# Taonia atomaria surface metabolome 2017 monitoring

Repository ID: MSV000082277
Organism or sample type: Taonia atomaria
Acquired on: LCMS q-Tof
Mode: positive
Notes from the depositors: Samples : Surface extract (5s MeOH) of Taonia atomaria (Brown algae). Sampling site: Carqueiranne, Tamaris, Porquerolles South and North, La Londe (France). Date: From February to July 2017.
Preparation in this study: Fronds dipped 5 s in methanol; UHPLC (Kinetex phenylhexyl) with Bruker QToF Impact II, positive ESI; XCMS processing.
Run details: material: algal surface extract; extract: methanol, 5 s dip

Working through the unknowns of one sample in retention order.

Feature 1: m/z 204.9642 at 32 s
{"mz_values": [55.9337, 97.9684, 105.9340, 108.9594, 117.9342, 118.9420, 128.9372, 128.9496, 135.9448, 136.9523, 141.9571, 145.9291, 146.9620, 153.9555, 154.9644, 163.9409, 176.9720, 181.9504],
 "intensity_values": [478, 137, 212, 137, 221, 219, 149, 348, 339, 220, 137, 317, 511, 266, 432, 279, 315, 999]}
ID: Reads as inorganic or metal-containing ion.

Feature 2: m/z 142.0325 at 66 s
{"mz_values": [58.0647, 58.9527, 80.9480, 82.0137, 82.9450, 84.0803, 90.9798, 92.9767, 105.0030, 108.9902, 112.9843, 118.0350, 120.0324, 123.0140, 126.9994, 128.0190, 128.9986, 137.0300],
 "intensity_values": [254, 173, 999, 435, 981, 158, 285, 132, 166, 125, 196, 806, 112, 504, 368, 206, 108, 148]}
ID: No confident match or formula.

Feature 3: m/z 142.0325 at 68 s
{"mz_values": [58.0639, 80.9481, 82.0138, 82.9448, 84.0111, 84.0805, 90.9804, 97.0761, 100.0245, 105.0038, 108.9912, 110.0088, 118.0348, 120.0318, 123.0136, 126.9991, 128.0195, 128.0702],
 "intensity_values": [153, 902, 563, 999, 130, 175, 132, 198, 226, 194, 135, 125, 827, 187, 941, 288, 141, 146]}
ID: Not annotated.

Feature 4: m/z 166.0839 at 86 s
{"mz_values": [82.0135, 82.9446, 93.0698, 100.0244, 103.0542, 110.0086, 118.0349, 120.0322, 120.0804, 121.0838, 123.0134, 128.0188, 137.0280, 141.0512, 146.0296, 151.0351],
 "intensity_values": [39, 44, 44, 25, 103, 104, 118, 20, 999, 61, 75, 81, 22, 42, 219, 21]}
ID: C9H12NO2+; most likely C9H11NO2 as [M+H]+. No structure assigned.
Assigned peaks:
- 93.0698 C7H9+ (C2H3NO2 lost)
- 103.0542 C8H7+ (CH5NO2 lost)
- 120.0804 C8H10N+ (CH2O2 lost)

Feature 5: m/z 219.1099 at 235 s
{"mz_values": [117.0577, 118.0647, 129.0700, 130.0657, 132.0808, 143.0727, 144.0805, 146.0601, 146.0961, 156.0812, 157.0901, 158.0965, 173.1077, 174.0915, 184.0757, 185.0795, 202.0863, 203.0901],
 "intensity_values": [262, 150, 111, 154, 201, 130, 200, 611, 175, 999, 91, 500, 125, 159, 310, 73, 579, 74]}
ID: Tentative formulas, best first: C12H15N2O2+ 0.89. The first would be C12H14N2O2 as [M+H]+. Assuming C12H15N2O2+: assigned ions: 202.0863 C12H12NO2+, 184.0757 C12H10NO+, 174.0915 C11H12NO+, 173.1077 C11H13N2+, 158.0965 C11H12N+, 156.0812 C11H10N+, 146.0961 C10H12N+, 146.0601 C9H8NO+, 144.0805 C10H10N+, 132.0808 C9H10N+, 130.0657 C9H8N+, 129.0700 C10H9+, 118.0647 C8H8N+. Losses from the precursor: C2H5NO2 to 144.0805.

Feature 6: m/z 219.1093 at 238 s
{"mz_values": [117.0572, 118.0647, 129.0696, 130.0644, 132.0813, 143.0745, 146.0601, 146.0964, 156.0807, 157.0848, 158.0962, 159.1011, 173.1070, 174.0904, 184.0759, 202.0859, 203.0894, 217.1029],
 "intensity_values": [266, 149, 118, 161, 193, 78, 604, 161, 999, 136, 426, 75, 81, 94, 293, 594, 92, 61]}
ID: C12H15N2O2+; most likely C12H14N2O2 as [M+H]+. No structure assigned.
Assigned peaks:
- 117.0572 C8H7N+•
- 118.0647 C8H8N+ (C4H7NO2 lost)
- 129.0696 C10H9+ (C2H6N2O2 lost)
- 130.0644 C9H8N+ (C3H7NO2 lost)
- 132.0813 C9H10N+ (C3H5NO2 lost)
- 146.0601 C9H8NO+ (C3H7NO lost)
- 146.0964 C10H12N+ (C2H3NO2 lost)
- 156.0807 C11H10N+ (CH5NO2 lost)
- 158.0962 C11H12N+ (CH3NO2 lost)
- 173.1070 C11H13N2+ (CH2O2 lost)
- 174.0904 C11H12NO+ (CH3NO lost)
- 184.0759 C12H10NO+ (H2O + NH3 lost)
- 202.0859 C12H12NO2+ (NH3 lost)

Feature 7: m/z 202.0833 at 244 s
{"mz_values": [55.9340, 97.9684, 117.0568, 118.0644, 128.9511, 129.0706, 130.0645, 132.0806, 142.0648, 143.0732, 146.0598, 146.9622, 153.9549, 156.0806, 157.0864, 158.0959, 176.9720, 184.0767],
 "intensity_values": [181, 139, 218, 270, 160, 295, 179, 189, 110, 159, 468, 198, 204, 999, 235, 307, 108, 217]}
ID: Best ion formula, uncertain: C12H12NO2+. The call may need more than this one scan.
Assigned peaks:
- 117.0568 C8H7N+•
- 118.0644 C8H8N+ (C4H4O2 lost)
- 129.0706 C10H9+ (C2H3NO2 lost)
- 130.0645 C9H8N+ (C3H4O2 lost)
- 132.0806 C9H10N+ (C3H2O2 lost)
- 142.0648 C10H8N+ (C2H4O2 lost)
- 143.0732 C10H9N+•
- 146.0598 C9H8NO+ (C3H4O lost)
- 156.0806 C11H10N+ (CH2O2 lost)
- 158.0959 C11H12N+ (CO2 lost)

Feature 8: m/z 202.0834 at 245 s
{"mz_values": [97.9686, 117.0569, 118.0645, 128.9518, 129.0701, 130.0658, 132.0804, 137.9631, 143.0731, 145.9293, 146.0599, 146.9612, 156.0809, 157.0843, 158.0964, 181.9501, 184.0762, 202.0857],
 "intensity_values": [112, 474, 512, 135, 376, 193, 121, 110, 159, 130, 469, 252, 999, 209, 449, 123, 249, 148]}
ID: Best ion formula, uncertain: C12H12NO2+. The call may need more than this one scan.
Assigned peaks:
- 117.0569 C8H7N+•
- 118.0645 C8H8N+ (C4H4O2 lost)
- 129.0701 C10H9+ (C2H3NO2 lost)
- 130.0658 C9H8N+ (C3H4O2 lost)
- 132.0804 C9H10N+ (C3H2O2 lost)
- 143.0731 C10H9N+•
- 146.0599 C9H8NO+ (C3H4O lost)
- 156.0809 C11H10N+ (CH2O2 lost)
- 158.0964 C11H12N+ (CO2 lost)
- 184.0762 C12H10NO+ (H2O lost)
- 202.0857 C12H12NO2+ precursor

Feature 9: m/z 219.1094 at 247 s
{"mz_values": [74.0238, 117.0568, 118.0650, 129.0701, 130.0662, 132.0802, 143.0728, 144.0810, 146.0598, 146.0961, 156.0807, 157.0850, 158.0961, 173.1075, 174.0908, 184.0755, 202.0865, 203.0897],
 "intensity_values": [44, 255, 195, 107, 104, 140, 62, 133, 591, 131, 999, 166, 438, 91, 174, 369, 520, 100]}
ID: Small ions: 144.0810 C10H10N+.

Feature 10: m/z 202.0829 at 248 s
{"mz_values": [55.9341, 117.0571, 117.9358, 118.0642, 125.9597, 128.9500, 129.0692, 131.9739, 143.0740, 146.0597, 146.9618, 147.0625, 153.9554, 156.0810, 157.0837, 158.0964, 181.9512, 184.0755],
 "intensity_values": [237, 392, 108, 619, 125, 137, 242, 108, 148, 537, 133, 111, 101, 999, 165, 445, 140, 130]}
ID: Small ions: 118.0642 C8H8N+.

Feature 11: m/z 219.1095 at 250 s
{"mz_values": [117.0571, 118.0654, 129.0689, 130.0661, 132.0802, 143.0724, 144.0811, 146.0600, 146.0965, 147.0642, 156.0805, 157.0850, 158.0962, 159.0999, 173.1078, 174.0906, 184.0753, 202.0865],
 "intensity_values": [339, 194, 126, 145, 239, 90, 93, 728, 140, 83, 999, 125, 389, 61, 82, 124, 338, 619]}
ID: Losses from the precursor: CH3NO to 174.0906. Small ions: 146.0965 C10H12N+, 144.0811 C10H10N+.

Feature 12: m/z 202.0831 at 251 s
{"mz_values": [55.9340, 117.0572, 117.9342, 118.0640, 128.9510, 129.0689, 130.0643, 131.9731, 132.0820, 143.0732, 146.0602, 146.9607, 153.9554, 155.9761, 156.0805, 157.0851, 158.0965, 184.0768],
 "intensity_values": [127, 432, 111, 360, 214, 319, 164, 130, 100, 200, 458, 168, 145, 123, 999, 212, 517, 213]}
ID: Small ions: 130.0643 C9H8N+. Possible markers: 130.0643 (indole methylene).

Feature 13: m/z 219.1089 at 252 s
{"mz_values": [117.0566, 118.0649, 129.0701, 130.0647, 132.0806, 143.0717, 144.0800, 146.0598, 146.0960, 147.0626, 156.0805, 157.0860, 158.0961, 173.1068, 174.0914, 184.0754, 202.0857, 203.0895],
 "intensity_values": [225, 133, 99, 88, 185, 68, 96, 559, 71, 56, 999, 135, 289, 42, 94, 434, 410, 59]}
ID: Small ions: 158.0961 C11H12N+, 146.0960 C10H12N+.

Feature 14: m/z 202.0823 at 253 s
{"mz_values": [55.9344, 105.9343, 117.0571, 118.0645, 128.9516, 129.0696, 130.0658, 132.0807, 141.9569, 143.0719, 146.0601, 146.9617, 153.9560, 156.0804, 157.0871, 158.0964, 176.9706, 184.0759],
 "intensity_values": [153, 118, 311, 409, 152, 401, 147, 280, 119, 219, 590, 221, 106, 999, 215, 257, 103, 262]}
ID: Small ions: 132.0807 C9H10N+, 129.0696 C10H9+, 118.0645 C8H8N+.

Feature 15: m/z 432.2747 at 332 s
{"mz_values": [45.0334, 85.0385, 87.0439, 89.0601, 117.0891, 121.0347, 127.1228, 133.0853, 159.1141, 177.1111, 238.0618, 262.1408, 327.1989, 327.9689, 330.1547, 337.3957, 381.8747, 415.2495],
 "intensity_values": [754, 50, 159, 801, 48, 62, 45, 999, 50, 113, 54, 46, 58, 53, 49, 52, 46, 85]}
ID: Likely Nonaethylene glycol, OCCOCCOCCOCCOCCOCCOCCOCCOCCO (C18H38O10, [M+NH4]+). Likely class: Organooxygen compounds.
Assigned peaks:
- 45.0334 C2H5O+
- 87.0439 C4H7O2+
- 89.0601 C4H9O2+
- 133.0853 C6H13O3+
- 177.1111 C8H17O4+
Ranked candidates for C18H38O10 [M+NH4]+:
- Nonaethylene glycol, OCCOCCOCCOCCOCCOCCOCCOCCOCCO: 78%
- something else: 22%

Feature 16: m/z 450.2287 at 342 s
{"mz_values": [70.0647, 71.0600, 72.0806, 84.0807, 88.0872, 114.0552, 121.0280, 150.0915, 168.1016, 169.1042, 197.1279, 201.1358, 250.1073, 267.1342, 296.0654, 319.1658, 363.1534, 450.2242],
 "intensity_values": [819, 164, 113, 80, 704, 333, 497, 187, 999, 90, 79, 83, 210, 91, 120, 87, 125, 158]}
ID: Small ions: 150.0915 C9H12NO+, 114.0552 C5H8NO2+, 88.0872 C3H10N3+, 84.0807 C5H10N+, 72.0806 C4H10N+, 71.0600 C3H7N2+, 70.0647 C4H8N+. Possible markers: 70.0647 (proline immonium).

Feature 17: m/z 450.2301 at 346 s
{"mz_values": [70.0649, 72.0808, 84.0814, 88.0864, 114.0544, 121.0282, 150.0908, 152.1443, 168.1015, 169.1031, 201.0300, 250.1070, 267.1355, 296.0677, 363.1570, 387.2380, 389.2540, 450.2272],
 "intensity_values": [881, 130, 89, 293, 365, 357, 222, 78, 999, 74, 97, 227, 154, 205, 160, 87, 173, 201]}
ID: Small ions: 114.0544 C5H8NO2+, 88.0864 C3H10N3+, 84.0814 C5H10N+, 72.0808 C4H10N+, 70.0649 C4H8N+. Possible markers: 70.0649 (proline immonium).

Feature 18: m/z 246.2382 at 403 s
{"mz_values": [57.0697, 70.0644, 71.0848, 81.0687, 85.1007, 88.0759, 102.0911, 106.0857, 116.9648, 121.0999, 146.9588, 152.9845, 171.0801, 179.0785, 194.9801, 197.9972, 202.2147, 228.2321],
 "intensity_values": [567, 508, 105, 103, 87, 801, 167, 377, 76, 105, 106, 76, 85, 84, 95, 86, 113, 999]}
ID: No confident match or formula.

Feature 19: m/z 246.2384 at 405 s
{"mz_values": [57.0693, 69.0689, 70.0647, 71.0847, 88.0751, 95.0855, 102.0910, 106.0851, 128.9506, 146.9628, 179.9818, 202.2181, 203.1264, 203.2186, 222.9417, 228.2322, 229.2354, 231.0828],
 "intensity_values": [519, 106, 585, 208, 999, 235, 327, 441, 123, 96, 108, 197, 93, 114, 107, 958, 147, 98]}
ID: Unassigned.

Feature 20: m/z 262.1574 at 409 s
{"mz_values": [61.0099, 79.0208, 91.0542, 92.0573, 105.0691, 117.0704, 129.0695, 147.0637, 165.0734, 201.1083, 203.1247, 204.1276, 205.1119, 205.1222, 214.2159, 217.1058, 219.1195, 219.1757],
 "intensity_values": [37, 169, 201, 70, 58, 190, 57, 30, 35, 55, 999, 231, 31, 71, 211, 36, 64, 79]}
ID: Small ions: 129.0695 C10H9+, 117.0704 C9H9+, 105.0691 C8H9+, 91.0542 C7H7+. Possible markers: 91.0542 (benzyl or tropylium).

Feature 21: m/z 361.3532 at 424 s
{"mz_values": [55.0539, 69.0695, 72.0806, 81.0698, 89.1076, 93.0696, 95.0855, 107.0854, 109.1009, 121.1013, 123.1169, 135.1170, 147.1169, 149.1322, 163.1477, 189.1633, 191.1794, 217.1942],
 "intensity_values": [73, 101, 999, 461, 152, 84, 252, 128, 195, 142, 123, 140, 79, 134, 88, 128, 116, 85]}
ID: Best ion formula, uncertain: C24H45N2+.
Assigned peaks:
- 55.0539 C4H7+
- 69.0695 C5H9+
- 72.0806 C4H10N+
- 81.0698 C6H9+
- 89.1076 C4H13N2+
- 93.0696 C7H9+
- 95.0855 C7H11+
- 107.0854 C8H11+
- 109.1009 C8H13+
- 121.1013 C9H13+
- 123.1169 C9H15+
- 135.1170 C10H15+
- 147.1169 C11H15+
- 149.1322 C11H17+
- 163.1477 C12H19+ (C12H26N2 lost)
- 189.1633 C14H21+ (C10H24N2 lost)
- 191.1794 C14H23+ (C10H22N2 lost)
- 217.1942 C16H25+ (C8H20N2 lost)

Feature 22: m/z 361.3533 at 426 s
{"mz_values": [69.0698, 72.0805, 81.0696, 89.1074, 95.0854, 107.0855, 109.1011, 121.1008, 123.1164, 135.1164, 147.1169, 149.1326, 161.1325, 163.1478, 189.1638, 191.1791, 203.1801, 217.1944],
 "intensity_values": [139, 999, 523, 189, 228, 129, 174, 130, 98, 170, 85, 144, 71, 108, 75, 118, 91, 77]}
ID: Best ion formula, uncertain: C24H45N2+.
Assigned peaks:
- 69.0698 C5H9+
- 72.0805 C4H10N+
- 81.0696 C6H9+
- 89.1074 C4H13N2+
- 95.0854 C7H11+
- 107.0855 C8H11+
- 109.1011 C8H13+
- 121.1008 C9H13+
- 123.1164 C9H15+
- 135.1164 C10H15+
- 147.1169 C11H15+
- 149.1326 C11H17+
- 161.1325 C12H17+
- 163.1478 C12H19+ (C12H26N2 lost)
- 189.1638 C14H21+ (C10H24N2 lost)
- 191.1791 C14H23+ (C10H22N2 lost)
- 203.1801 C15H23+ (C9H22N2 lost)
- 217.1944 C16H25+ (C8H20N2 lost)

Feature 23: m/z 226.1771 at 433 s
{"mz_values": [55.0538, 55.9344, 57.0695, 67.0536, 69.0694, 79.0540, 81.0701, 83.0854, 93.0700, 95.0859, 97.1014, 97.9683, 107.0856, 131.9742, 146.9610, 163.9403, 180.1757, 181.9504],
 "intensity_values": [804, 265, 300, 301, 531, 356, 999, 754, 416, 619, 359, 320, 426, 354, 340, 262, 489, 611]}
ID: Best ion formula, uncertain: C13H24NO2+. Another ion of the same compound would help confirm this.
Assigned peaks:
- 55.0538 C4H7+ (C9H17NO2 lost)
- 57.0695 C4H9+ (C9H15NO2 lost)
- 67.0536 C5H7+ (C8H17NO2 lost)
- 69.0694 C5H9+ (C8H15NO2 lost)
- 79.0540 C6H7+ (C7H17NO2 lost)
- 81.0701 C6H9+ (C7H15NO2 lost)
- 83.0854 C6H11+ (C7H13NO2 lost)
- 93.0700 C7H9+ (C6H15NO2 lost)
- 95.0859 C7H11+ (C6H13NO2 lost)
- 97.1014 C7H13+ (C6H11NO2 lost)
- 107.0856 C8H11+ (C5H13NO2 lost)

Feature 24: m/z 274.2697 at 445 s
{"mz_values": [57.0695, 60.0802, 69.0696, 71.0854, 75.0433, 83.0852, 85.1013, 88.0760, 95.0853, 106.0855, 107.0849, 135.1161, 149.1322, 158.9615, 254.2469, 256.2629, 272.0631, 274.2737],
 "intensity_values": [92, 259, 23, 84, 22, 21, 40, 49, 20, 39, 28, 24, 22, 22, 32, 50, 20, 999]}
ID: Best ion formula, uncertain: C16H36NO2+.
Assigned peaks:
- 57.0695 C4H9+
- 60.0802 C3H10N+
- 69.0696 C5H9+
- 71.0854 C5H11+
- 75.0433 C3H7O2+ (C13H29N lost)
- 83.0852 C6H11+ (C10H25NO2 lost)
- 85.1013 C6H13+ (C10H23NO2 lost)
- 88.0760 C4H10NO+ (C12H26O lost)
- 95.0853 C7H11+ (C9H25NO2 lost)
- 106.0855 C4H12NO2+ (C12H24 lost)
- 107.0849 C8H11+ (C8H25NO2 lost)
- 135.1161 C10H15+ (C6H21NO2 lost)
- 149.1322 C11H17+ (C5H19NO2 lost)
- 256.2629 C16H34NO+ (H2O lost)
- 274.2737 C16H36NO2+ precursor

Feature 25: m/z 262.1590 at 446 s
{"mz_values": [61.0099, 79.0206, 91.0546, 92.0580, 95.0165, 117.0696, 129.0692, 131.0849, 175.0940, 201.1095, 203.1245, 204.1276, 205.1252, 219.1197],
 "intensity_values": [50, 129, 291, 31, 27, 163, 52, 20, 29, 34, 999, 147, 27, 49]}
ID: Small ions: 129.0692 C10H9+, 117.0696 C9H9+, 91.0546 C7H7+. Possible markers: 91.0546 (benzyl or tropylium).
